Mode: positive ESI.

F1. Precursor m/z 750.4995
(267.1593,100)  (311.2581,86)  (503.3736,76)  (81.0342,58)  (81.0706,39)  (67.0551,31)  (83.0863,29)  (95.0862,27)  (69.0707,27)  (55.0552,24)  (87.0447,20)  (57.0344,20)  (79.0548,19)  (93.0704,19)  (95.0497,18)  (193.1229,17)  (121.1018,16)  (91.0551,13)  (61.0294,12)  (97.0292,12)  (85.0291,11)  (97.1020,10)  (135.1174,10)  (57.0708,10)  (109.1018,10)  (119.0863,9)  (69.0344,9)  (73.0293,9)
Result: Small ions: 135.1174 C10H15+, 121.1018 C9H13+, 109.1018 C8H13+, 95.0862 C7H11+, 95.0497 C6H7O+, 93.0704 C7H9+, 79.0548 C6H7+. Ranked ion formulas (unconfirmed): C42H74NO6P2+ (score 0.12, explains 64%). CE 27.5.

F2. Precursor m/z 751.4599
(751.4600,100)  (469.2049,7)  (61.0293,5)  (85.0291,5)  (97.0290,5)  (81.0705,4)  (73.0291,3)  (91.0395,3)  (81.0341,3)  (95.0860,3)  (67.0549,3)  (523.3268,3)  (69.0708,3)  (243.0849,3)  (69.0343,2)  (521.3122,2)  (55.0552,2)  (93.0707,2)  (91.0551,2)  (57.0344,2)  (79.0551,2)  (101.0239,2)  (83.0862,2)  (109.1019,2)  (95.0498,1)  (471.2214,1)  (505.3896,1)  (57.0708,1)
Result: Small ions: 101.0239 C4H5O3+, 97.0290 C5H5O2+, 95.0860 C7H11+, 91.0395 C3H7O3+. CE 27.5.

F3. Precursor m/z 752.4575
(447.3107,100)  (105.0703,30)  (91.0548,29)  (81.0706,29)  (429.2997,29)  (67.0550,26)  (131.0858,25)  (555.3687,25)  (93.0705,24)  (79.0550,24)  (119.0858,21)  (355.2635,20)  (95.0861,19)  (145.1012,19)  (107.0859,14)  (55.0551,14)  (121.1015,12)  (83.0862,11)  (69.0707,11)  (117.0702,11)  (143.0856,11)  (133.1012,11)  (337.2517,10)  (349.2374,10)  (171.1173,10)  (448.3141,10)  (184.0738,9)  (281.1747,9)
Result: Best ion formula, uncertain: C40H66NO12+. (p = 0.59). CE 27.5.
Annotated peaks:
  55.0551 = C4H7+
  67.0550 = C5H7+
  69.0707 = C5H9+
  79.0550 = C6H7+
  81.0706 = C6H9+
  83.0862 = C6H11+
  91.0548 = C7H7+
  93.0705 = C7H9+
  95.0861 = C7H11+
  105.0703 = C8H9+
  107.0859 = C8H11+
  117.0702 = C9H9+
  119.0858 = C9H11+
  121.1015 = C9H13+
  131.0858 = C10H11+
  133.1012 = C10H13+
  143.0856 = C11H11+
  145.1012 = C11H13+
  171.1173 = C13H15+
  281.1747 = C16H25O4+
  349.2374 = C21H33O4+
  355.2635 = C24H35O2+
  429.2997 = C27H41O4+
  447.3107 = C27H43O5+
  555.3687 = C34H51O6+

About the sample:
Study organism: Persicaria chinensis
Mass spectrometer: Q Exactive
Project: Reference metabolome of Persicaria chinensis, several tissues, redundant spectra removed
